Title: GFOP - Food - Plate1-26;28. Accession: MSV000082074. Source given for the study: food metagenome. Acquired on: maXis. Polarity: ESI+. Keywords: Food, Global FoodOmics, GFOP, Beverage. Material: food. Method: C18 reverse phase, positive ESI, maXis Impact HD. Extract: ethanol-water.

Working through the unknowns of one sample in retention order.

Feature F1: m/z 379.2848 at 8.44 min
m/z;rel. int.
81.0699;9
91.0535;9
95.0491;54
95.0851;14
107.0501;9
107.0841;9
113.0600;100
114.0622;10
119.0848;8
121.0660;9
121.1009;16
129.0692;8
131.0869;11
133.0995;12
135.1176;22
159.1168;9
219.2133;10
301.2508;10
Tentative composition C23H39O4+. Confidence 0.71.
Fragment ions: 81.0699 = C6H9+ | 91.0535 = C7H7+ | 95.0491 = C6H7O+ | 95.0851 = C7H11+ | 107.0501 = C7H7O+ | 113.0600 = C6H9O2+ | 119.0848 = C9H11+ | 121.1009 = C9H13+ | 129.0692 = C10H9+ | 135.1176 = C10H15+ | 159.1168 = C12H15+
Ranked candidates for C23H38O4 [M+H]+: Persenone A, CCCCCC=CCC=CCCCCCC=CC(=O)CC(O)COC(C)=O: 49% | none of these: 51%

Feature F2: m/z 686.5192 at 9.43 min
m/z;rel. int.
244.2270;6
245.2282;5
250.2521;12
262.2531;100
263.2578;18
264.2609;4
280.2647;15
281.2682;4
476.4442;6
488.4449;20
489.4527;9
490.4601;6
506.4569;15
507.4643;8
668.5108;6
A weak lead: HexCer 32:2;O3, C38H71NO9, [M+H]+. Confidence 0.62.
Fragment ions: 244.2270 = C14H30NO2+ | 250.2521 = C17H32N+ | 262.2531 = C18H32N+ | 280.2647 = C18H34NO+ | 476.4442 = C31H58NO2+ | 488.4449 = C32H58NO2+ | 489.4527 = C29H61O5+ | 490.4601 = C32H60NO2+ | 506.4569 = C32H60NO3+ | 668.5108 = C38H70NO8+ (loss of H2O)

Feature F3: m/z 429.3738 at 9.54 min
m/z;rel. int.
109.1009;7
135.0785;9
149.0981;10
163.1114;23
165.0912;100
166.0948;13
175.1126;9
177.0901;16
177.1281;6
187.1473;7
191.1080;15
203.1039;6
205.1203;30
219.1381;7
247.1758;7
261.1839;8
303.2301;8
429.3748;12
Composition C29H49O2+; not identified further. Likely class: Prenol lipids. This scan alone may not settle the call. Confidence 0.94.
Fragment ions: 109.1009 = C8H13+ | 163.1114 = C11H15O+ | 165.0912 = C10H13O2+ | 175.1126 = C12H15O+ | 177.0901 = C11H13O2+ | 177.1281 = C12H17O+ | 187.1473 = C14H19+ | 219.1381 = C14H19O2+ | 261.1839 = C17H25O2+ | 429.3748 = C29H49O2+ precursor
Ranked candidates for C29H48O2 [M+H]+: C=C(C)CCCC(C)CCCC(C)CCCC1(C)CCc2c(C)c(O)c(C)c(C)c2O1: 30% | C=C(C)C(CCC(C)CCCC(C)C)CCC1(C)CCc2c(C)c(O)c(C)c(C)c2O1: 3% | none of these: 67%

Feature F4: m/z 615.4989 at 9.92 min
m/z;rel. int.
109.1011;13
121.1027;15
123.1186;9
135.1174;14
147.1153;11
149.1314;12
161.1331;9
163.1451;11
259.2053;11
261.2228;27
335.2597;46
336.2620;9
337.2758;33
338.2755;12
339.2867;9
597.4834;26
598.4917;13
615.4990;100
Composition C39H67O5+; not identified further. This scan alone may not settle the call.

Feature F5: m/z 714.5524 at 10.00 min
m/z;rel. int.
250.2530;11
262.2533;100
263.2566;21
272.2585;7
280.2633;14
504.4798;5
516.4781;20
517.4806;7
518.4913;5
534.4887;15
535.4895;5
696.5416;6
A weak lead: HexCer 34:2;O3, C40H75NO9, [M+H]+. Confidence 0.53.
Fragment ions: 250.2530 = C17H32N+ | 262.2533 = C18H32N+ | 272.2585 = C16H34NO2+ | 280.2633 = C18H34NO+ | 504.4798 = C33H62NO2+ | 516.4781 = C34H62NO2+ | 518.4913 = C34H64NO2+ | 534.4887 = C34H64NO3+ | 696.5416 = C40H74NO8+ (loss of H2O)

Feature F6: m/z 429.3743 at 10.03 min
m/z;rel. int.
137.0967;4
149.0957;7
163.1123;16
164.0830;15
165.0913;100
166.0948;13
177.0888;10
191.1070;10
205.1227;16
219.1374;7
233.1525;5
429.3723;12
Ion C29H49O2+, likely [M+H]+ of C29H48O2; structure open. Likely class: Prenol lipids. Confidence 0.73.
Fragment ions: 137.0967 = C9H13O+ | 149.0957 = C10H13O+ | 163.1123 = C11H15O+ | 164.0830 = C10H12O2+• | 165.0913 = C10H13O2+ | 191.1070 = C12H15O2+ | 205.1227 = C13H17O2+ | 219.1374 = C14H19O2+ | 429.3723 = C29H49O2+ precursor
Ranked candidates for C29H48O2 [M+H]+: C=C(C)CCCC(C)CCCC(C)CCCC1(C)CCc2c(C)c(O)c(C)c(C)c2O1: 30% | C=C(C)C(CCC(C)CCCC(C)C)CCC1(C)CCc2c(C)c(O)c(C)c(C)c2O1: 3% | none of these: 67%

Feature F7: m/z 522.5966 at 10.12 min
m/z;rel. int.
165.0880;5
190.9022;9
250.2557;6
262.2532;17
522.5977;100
Composition C36H76N+; not identified further.

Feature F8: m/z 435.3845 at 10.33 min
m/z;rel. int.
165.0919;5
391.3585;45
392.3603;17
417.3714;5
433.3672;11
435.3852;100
Tentative composition C28H51O3+. Confidence 0.73.
Fragment ions: 165.0919 = C10H13O2+ | 391.3585 = C26H47O2+ (loss of C2H4O) | 417.3714 = C28H49O2+ (loss of H2O) | 435.3852 = C28H51O3+ precursor

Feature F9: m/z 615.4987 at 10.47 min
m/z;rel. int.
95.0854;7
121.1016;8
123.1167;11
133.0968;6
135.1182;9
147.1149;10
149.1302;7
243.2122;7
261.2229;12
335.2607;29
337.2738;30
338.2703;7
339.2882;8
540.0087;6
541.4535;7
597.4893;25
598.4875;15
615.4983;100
Composition C39H67O5+; not identified further. This scan alone may not settle the call.

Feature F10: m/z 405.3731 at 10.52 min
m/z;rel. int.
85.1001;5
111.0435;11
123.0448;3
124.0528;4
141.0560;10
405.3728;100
Tentatively 5-henicosylbenzene-1,3-diol, CCCCCCCCCCCCCCCCCCCCCc1cc(O)cc(O)c1 or a related isomer (C27H48O2, [M+H]+). Likely class: Phenols. Confidence 0.56.
Fragment ions: 111.0435 = C6H7O2+ | 123.0448 = C7H7O2+ | 124.0528 = C7H8O2+• | 405.3728 = C27H49O2+ precursor
Ranked candidates for C27H48O2 [M+H]+: 5-henicosylbenzene-1,3-diol, CCCCCCCCCCCCCCCCCCCCCc1cc(O)cc(O)c1: 56% | 4-henicosylbenzene-1,3-diol, CCCCCCCCCCCCCCCCCCCCCc1ccc(O)cc1O: 13% | none of these: 31%

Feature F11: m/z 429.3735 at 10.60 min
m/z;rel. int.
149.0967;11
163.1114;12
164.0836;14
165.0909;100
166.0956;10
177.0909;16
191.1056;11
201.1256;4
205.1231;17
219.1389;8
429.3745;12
Ion C29H49O2+, likely [M+H]+ of C29H48O2; structure open. Likely class: Prenol lipids. Confidence 0.74.
Fragment ions: 149.0967 = C10H13O+ | 163.1114 = C11H15O+ | 164.0836 = C10H12O2+• | 165.0909 = C10H13O2+ | 177.0909 = C11H13O2+ | 205.1231 = C13H17O2+ | 219.1389 = C14H19O2+ | 429.3745 = C29H49O2+ precursor
Ranked candidates for C29H48O2 [M+H]+: C=C(C)CCCC(C)CCCC(C)CCCC1(C)CCc2c(C)c(O)c(C)c(C)c2O1: 30% | C=C(C)C(CCC(C)CCCC(C)C)CCC1(C)CCc2c(C)c(O)c(C)c(C)c2O1: 3% | none of these: 67%

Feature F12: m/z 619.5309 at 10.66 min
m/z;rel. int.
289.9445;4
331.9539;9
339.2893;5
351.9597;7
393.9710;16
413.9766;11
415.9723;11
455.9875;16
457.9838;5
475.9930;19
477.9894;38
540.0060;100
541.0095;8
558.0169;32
Composition C39H71O5+; not identified further. Some main peaks are unassigned, so the spectrum may be mixed.

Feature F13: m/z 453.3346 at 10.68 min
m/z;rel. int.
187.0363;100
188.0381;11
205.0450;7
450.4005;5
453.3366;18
Tentative composition C28H46NaO3+. Confidence 0.58.
Fragment ions: 187.0363 = C9H8NaO3+ | 453.3366 = C28H46NaO3+ precursor
Ranked candidates for C28H46O3 [M+Na]+: Cc1c(O)cc2c(c1C=O)OC(C)(CCCC(C)CCCC(C)CCCC(C)C)CC2: 11% | Cc1cc(O)c(C=O)c2c1OC(C)(CCCC(C)CCCC(C)CCCC(C)C)CC2: 10% | CC(=O)c1c(O)ccc2c1OC(C)(CCCC(C)CCCC(C)CCCC(C)C)CC2: 6% | CC(=O)c1cc2c(cc1O)OC(C)(CCCC(C)CCCC(C)CCCC(C)C)CC2: 4% | none of these: 69%

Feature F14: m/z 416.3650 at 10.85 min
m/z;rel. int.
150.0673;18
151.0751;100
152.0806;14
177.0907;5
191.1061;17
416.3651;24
Candidate ion formulas, none certain: C24H51NO2P+ 0.11. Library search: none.

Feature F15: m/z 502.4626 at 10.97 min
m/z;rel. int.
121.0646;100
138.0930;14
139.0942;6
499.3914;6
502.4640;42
Candidate ion formulas, none certain: C33H60NO2+ 0.64. Top candidate: [M+H]+ of C33H59NO2. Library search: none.

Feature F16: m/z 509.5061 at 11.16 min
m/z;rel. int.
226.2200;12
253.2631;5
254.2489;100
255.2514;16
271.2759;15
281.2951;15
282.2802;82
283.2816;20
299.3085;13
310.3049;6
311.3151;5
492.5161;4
Tentatively N-[2-(tetradecanoylamino)ethyl]hexadecanamide, CCCCCCCCCCCCCCCC(=O)NCCNC(=O)CCCCCCCCCCCCC or a related isomer (C32H64N2O2, [M+H]+). Likely class: Fatty Acyls. Confidence 0.50.
Fragment ions: 253.2631 = C16H33N2+ | 254.2489 = C16H32NO+ | 281.2951 = C18H37N2+ | 282.2802 = C18H36NO+
Ranked candidates for C32H64N2O2 [M+H]+: N-[2-(tetradecanoylamino)ethyl]hexadecanamide, CCCCCCCCCCCCCCCC(=O)NCCNC(=O)CCCCCCCCCCCCC: 50% | none of these: 50%

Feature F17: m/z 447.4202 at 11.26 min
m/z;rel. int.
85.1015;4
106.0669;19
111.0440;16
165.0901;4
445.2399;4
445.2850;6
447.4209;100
Low-mass fragments fit 111.0440 C6H7O2+, 85.1015 C6H13+. No formula scored well. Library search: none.

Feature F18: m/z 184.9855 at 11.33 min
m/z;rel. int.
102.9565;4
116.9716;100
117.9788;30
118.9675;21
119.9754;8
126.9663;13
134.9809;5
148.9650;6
Reads as inorganic or metal-containing ion. Confidence 0.80.

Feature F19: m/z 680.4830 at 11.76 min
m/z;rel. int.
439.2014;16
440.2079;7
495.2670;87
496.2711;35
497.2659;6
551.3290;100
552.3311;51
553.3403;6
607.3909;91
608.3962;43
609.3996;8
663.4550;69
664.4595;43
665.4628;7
[M+NH4]+ of C42H63O4P, probably Tris(2,4-di-tert-butylphenyl)phosphate, CC(C)(C)c1ccc(OP(=O)(Oc2ccc(C(C)(C)C)cc2C(C)(C)C)Oc2ccc(C(C)(C)C)cc2C(C)(C)C)c(C(C)(C)C)c1. Likely class: Organic phosphoric acids and derivatives. Confidence 0.80.
Fragment ions: 439.2014 = C26H32O4P+ | 495.2670 = C30H40O4P+ | 551.3290 = C34H48O4P+ | 607.3909 = C38H56O4P+ (loss of C4H11N) | 663.4550 = C42H64O4P+ (loss of NH3) | 664.4595 = C42H65O4P+•
Ranked candidates for C42H63O4P [M+NH4]+: Tris(2,4-di-tert-butylphenyl)phosphate, CC(C)(C)c1ccc(OP(=O)(Oc2ccc(C(C)(C)C)cc2C(C)(C)C)Oc2ccc(C(C)(C)C)cc2C(C)(C)C)c(C(C)(C)C)c1: 80% | none of these: 20%

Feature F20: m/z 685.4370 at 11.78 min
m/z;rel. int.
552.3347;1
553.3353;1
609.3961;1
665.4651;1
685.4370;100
Tentative composition C42H63NaO4P+. Another ion of the same compound would help confirm this.

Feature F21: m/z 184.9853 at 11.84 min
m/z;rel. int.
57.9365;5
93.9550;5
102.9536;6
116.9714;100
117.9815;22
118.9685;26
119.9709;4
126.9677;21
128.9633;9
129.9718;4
Reads as inorganic or metal-containing ion. Confidence 0.80.

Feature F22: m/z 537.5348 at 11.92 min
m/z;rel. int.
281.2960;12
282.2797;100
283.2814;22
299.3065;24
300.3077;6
Tentatively N-[2-(hexadecanoylamino)ethyl]hexadecanamide, CCCCCCCCCCCCCCCC(=O)NCCNC(=O)CCCCCCCCCCCCCCC or a related isomer (C34H68N2O2, [M+H]+). Likely class: Fatty Acyls. Confidence 0.68.
Fragment ions: 281.2960 = C18H37N2+ | 282.2797 = C18H36NO+ | 299.3065 = C18H39N2O+
Ranked candidates for C34H68N2O2 [M+H]+: N-[2-(hexadecanoylamino)ethyl]hexadecanamide, CCCCCCCCCCCCCCCC(=O)NCCNC(=O)CCCCCCCCCCCCCCC: 68% | none of these: 32%

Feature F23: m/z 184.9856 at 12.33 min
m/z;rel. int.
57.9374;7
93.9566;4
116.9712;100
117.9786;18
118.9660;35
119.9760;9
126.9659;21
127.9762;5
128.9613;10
Reads as inorganic or metal-containing ion. Confidence 0.80.

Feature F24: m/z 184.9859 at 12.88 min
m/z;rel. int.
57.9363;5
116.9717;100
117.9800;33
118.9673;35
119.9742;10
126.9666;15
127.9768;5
Reads as inorganic or metal-containing ion. Confidence 0.80.

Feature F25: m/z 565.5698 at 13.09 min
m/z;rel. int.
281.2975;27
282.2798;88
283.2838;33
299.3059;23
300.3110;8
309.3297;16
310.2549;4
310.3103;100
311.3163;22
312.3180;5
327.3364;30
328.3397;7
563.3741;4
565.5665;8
Tentative composition C36H73N2O2+. The call may need more than this one scan. Confidence 0.71.
Fragment ions: 282.2798 = C18H36NO+ | 299.3059 = C18H39N2O+ | 310.3103 = C20H40NO+ | 327.3364 = C20H43N2O+ | 565.5665 = C36H73N2O2+ precursor
Ranked candidates for C36H72N2O2 [M+H]+: N-[2-(hexadecanoylamino)ethyl]octadecanamide, CCCCCCCCCCCCCCCCCC(=O)NCCNC(=O)CCCCCCCCCCCCCCC: 10% | CCCCCCCCCCCCCCCC(=O)NCCN(CC)C(=O)CCCCCCCCCCCCCCC (in silico): 4% | none of these: 86%
